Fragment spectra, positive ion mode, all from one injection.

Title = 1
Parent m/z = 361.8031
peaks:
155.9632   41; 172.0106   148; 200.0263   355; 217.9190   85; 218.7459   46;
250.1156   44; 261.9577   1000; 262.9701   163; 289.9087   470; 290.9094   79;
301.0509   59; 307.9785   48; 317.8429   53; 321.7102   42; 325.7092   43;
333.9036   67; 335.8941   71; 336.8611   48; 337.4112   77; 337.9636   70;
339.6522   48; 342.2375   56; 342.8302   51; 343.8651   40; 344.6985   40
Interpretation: Likely inorganic or metal-containing ion. (p = 0.65). RT = 18.5 min

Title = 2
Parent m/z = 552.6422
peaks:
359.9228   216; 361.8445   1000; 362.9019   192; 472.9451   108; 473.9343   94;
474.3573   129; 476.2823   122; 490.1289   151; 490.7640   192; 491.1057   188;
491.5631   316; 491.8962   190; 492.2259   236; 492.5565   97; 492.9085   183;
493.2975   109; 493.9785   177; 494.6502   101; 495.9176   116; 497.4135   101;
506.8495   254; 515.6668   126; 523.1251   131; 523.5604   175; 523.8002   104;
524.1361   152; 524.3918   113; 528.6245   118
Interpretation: Likely inorganic or metal-containing ion. (p = 0.65). RT = 18.9 min

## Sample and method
Source: Fungi
MS platform: amaZon X
Preparation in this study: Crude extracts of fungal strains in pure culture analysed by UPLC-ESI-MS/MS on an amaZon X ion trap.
This injection: material: crude extract of pure fungal culture; method: UPLC-ESI-MS/MS, amaZon X; setting: root endosphere isolate
Project: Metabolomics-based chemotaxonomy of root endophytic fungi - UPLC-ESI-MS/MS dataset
